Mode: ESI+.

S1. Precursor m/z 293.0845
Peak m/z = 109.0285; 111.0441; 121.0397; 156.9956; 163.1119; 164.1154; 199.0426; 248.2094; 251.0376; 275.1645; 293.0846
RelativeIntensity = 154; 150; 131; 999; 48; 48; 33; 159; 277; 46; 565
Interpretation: Tentatively 4-((4-Isopropoxyphenyl)sulfonyl)phenol, CC(C)Oc1ccc(S(=O)(=O)c2ccc(O)cc2)cc1 (C15H16O4S, [M+H]+). It comes off at 9.0 min.
Chance of each structure for C15H16O4S [M+H]+: 4-((4-Isopropoxyphenyl)sulfonyl)phenol, CC(C)Oc1ccc(S(=O)(=O)c2ccc(O)cc2)cc1, p=0.53; not listed, p=0.47
Peaks: m/z 109.0285 C6H5O2+; m/z 111.0441 C6H7O2+; m/z 156.9956 C6H5O3S+; m/z 163.1119 C11H15O+; m/z 251.0376 C12H11O4S+ (loss of C3H6); m/z 293.0846 C15H17O4S+ precursor

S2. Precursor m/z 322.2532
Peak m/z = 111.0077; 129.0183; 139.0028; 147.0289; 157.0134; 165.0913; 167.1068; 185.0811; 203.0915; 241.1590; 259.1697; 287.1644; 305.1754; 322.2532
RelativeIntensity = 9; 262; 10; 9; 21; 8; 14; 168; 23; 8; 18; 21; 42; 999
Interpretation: Not annotated. It comes off at 9.0 min.

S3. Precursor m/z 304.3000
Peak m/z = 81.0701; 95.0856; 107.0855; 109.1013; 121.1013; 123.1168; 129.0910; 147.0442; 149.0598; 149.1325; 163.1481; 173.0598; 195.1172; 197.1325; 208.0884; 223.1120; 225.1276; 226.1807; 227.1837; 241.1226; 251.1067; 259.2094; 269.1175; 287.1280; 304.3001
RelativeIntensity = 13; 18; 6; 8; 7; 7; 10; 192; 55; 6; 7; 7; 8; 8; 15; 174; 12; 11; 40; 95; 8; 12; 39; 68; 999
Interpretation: Tentative composition C21H38N+. This scan alone may not settle the call. It comes off at 9.2 min.

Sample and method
Source given for the study: environmental samples
Instrument: Q Exactive
Study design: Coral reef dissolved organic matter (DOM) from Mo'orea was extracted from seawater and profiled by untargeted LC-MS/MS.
Setting: coral reef, Mo'orea
Material: seawater DOM (PPL extract)
Method: Q Exactive LC-MS/MS, PPL extract
Data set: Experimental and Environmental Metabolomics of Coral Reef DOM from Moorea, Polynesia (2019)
